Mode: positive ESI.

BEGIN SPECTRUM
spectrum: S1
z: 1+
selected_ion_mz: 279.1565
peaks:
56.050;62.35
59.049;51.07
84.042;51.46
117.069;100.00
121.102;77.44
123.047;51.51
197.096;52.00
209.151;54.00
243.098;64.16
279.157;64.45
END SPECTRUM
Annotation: Fragments with one fitting formula: 59.049 C3H7O+, 56.050 C3H6N+. No confident formula. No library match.

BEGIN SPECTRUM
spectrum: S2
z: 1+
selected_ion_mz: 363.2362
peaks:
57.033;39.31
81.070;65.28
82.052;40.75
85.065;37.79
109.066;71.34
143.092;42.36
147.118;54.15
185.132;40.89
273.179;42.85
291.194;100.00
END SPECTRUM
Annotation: Fragments with one fitting formula: 143.092 C5H11N4O+, 81.070 C6H9+, 57.033 C3H5O+. No confident formula. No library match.

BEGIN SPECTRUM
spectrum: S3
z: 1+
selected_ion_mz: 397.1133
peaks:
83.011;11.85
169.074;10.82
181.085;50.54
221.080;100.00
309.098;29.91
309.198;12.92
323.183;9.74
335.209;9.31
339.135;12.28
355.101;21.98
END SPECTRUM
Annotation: Neutral losses: C6H8O6 to 221.080. No confident formula. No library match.

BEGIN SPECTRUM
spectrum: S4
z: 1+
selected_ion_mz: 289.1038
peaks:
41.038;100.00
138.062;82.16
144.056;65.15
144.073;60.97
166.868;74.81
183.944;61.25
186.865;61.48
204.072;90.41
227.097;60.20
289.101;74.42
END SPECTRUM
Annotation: Fragments with one fitting formula: 144.056 C8H6N3+. No confident formula. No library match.

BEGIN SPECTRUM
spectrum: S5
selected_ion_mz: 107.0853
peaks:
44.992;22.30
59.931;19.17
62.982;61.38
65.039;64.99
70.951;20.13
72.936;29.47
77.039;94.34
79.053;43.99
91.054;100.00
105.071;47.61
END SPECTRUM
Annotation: Best ion formula, uncertain: C8H11+. The call may need more than this one scan.
Peak formulas, by exact mass: 65.039: C5H5+ (loss of C3H6); 77.039: C6H5+ (loss of C2H6); 91.054: C7H7+ (loss of CH4)

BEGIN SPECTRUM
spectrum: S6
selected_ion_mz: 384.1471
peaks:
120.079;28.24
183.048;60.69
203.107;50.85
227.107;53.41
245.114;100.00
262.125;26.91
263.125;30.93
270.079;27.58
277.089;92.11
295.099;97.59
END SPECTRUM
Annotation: Best ion formula, uncertain: C18H26NO6S+.

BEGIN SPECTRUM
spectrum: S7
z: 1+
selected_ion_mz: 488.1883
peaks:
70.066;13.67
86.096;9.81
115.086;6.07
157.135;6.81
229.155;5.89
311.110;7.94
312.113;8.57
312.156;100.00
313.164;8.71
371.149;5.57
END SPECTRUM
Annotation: Neutral losses: C6H8O6 to 312.156. Fragments with one fitting formula: 86.096 C5H12N+. No confident formula. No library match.

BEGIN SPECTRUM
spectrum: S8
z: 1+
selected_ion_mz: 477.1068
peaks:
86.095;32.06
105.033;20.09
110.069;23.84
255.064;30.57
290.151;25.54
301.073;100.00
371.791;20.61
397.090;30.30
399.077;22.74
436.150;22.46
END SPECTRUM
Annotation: Likely CN1C(=O)C(OC2OC(C(=O)O)C(O)C(O)C2O)N=C(c2ccccc2)c2cc(Cl)ccc21 or a close isomer (C22H21ClN2O8, [M+H]+).

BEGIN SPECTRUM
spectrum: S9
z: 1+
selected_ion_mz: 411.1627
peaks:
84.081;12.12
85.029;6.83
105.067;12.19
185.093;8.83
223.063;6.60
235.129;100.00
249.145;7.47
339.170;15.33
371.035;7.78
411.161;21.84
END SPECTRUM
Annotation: Fragments with one fitting formula: 85.029 C4H5O2+, 84.081 C5H10N+. No confident formula. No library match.

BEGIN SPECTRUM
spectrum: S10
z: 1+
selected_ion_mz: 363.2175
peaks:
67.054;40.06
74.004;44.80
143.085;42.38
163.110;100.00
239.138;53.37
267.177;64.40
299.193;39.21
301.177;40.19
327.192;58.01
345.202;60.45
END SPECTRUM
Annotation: No confident formula. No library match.

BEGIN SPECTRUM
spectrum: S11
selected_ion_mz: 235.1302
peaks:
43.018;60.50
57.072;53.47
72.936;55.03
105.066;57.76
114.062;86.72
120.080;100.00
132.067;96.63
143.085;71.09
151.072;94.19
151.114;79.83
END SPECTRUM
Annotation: No confident formula. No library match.

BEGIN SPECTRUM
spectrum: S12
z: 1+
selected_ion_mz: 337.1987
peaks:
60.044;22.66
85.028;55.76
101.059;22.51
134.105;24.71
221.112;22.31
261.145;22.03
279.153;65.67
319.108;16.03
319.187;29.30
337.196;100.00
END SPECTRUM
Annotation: Neutral losses: H2O to 319.187. Fragments with one fitting formula: 101.059 C5H9O2+, 60.044 C2H6NO+. No confident formula. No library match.

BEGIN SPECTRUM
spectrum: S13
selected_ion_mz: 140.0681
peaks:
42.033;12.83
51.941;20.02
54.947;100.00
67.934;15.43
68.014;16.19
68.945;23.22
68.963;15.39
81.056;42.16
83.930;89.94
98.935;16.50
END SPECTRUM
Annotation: Likely inorganic or metal-containing ion.

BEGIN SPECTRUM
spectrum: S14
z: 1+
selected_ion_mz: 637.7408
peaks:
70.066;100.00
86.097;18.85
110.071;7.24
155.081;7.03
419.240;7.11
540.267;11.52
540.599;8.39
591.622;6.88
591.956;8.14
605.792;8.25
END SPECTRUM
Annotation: Fragments with one fitting formula: 155.081 C7H11N2O2+, 110.071 C5H8N3+. No confident formula. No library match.

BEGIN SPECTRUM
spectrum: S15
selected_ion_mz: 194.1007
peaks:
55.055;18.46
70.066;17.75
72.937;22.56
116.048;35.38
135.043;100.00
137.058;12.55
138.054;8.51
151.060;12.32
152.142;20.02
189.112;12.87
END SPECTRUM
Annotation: Fragments with one fitting formula: 151.060 C5H11O5+. No confident formula. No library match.

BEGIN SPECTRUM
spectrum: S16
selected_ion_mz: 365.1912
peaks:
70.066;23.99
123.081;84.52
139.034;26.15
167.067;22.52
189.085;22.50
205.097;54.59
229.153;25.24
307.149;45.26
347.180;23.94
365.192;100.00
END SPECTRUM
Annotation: Neutral losses: H2O to 347.180. Fragments with one fitting formula: 123.081 C8H11O+. No confident formula. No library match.

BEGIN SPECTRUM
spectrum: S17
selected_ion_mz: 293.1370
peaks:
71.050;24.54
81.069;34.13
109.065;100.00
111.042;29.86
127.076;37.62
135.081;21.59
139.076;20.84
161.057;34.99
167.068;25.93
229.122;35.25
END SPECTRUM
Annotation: Fragments with one fitting formula: 109.065 C7H9O+, 81.069 C6H9+. No confident formula. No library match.

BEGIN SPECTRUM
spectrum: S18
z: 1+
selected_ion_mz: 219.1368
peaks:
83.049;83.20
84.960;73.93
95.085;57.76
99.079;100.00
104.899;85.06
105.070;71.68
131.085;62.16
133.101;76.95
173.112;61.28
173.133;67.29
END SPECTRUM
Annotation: Fragments with one fitting formula: 133.101 C10H13+, 131.085 C10H11+, 105.070 C8H9+, 83.049 C5H7O+. No confident formula. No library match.

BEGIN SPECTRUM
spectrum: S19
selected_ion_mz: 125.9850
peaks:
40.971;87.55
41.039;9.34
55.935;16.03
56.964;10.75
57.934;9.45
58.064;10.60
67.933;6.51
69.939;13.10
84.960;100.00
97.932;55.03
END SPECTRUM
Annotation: Likely inorganic or metal-containing ion.

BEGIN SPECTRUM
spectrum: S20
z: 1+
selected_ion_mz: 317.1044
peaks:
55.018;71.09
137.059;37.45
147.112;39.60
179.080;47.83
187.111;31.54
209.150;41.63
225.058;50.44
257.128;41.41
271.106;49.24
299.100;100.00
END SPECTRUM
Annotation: Fragments with one fitting formula: 137.059 C8H9O2+, 55.018 C3H3O+. No confident formula. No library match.

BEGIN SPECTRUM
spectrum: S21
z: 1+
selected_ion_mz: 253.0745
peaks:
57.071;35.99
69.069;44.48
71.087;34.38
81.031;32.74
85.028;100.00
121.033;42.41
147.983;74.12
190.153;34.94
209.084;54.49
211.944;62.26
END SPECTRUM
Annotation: Neutral losses: CO2 to 209.084, C5H8O4 to 121.033. Fragments with one fitting formula: 85.028 C4H5O2+. No confident formula. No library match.

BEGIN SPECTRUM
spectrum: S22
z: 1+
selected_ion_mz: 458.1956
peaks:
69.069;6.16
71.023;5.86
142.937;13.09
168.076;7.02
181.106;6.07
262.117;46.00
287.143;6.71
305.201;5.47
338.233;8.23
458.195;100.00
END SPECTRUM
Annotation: Ion C23H29ClN5O3+, likely [M+H]+ of C23H28ClN5O3; structure open.

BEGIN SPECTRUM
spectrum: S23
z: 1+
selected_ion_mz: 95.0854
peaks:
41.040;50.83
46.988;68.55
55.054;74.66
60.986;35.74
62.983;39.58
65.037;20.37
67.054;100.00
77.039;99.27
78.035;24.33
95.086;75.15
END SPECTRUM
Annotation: Best ion formula, uncertain: C7H11+. The call may need more than this one scan.

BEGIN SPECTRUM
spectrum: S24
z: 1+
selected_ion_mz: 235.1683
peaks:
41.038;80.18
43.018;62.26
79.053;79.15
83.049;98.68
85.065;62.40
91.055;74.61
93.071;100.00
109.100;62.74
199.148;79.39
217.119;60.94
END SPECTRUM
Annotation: Neutral losses: 2 H2O to 199.148. Fragments with one fitting formula: 83.049 C5H7O+, 43.018 C2H3O+, 41.038 C3H5+. No confident formula. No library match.

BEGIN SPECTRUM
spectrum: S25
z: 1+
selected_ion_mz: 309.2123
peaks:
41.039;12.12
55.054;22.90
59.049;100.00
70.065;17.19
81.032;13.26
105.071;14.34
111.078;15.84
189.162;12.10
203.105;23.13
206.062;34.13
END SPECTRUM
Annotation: Fragments with one fitting formula: 70.065 C4H8N+, 59.049 C3H7O+, 55.054 C4H7+. No confident formula. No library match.

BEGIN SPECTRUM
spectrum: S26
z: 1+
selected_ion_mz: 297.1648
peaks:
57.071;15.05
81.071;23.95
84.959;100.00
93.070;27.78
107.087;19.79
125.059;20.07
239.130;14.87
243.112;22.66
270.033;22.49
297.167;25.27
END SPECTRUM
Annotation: No confident formula. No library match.

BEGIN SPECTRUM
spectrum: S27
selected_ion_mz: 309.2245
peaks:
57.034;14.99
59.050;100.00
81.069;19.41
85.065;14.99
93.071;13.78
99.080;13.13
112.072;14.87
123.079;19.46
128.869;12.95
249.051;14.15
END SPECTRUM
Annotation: Fragments with one fitting formula: 99.080 C6H11O+, 85.065 C5H9O+. No confident formula. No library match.

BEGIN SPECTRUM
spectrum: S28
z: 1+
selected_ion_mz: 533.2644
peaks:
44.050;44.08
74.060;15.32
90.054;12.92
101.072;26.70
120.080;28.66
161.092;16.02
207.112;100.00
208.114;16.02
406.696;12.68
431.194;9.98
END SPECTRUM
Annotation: Best ion formula, uncertain: C31H37N2O6+.
Peak formulas, by exact mass: 44.050: C2H6N+; 74.060: C3H8NO+; 90.054: C3H8NO2+; 101.072: C4H9N2O+; 120.080: C8H10N+; 161.092: C6H13N2O3+; 207.112: C11H15N2O2+

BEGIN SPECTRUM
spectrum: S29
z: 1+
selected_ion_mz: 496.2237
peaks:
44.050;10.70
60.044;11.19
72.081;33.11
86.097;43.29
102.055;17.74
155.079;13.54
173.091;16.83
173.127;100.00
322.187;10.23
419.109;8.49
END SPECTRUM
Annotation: Fragments with one fitting formula: 102.055 C4H8NO2+, 72.081 C4H10N+, 60.044 C2H6NO+. No confident formula. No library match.

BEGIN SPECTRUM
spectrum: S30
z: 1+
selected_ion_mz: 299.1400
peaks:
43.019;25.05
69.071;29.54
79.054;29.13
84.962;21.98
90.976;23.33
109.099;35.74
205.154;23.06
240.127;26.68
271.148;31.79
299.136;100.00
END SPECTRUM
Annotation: Fragments with one fitting formula: 79.054 C6H7+. No confident formula. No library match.

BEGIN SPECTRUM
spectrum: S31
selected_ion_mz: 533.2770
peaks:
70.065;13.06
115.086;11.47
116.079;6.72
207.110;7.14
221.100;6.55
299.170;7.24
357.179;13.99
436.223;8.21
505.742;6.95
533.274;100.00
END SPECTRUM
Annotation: Fragments with one fitting formula: 115.086 C5H11N2O+, 70.065 C4H8N+. No confident formula. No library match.

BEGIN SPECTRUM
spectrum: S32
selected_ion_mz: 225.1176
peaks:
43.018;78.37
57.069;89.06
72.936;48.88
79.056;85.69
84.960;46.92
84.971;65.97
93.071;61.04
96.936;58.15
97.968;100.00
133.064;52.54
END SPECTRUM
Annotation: No confident formula. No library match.

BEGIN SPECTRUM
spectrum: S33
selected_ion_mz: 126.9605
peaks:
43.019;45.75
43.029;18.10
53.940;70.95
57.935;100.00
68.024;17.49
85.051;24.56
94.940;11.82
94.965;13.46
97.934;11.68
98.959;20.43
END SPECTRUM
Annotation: Likely inorganic or metal-containing ion.

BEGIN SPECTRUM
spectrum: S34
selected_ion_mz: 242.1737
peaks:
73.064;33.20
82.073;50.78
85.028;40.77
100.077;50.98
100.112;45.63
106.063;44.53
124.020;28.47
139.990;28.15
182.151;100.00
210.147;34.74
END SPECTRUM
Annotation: Neutral losses: CH4O to 210.147, C2H4O2 to 182.151. Fragments with one fitting formula: 100.112 C6H14N+, 85.028 C4H5O2+. No confident formula. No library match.

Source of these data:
Sample origin: Homo sapiens
Mass spectrometer: 6545 Q-TOF LC/MS
Title: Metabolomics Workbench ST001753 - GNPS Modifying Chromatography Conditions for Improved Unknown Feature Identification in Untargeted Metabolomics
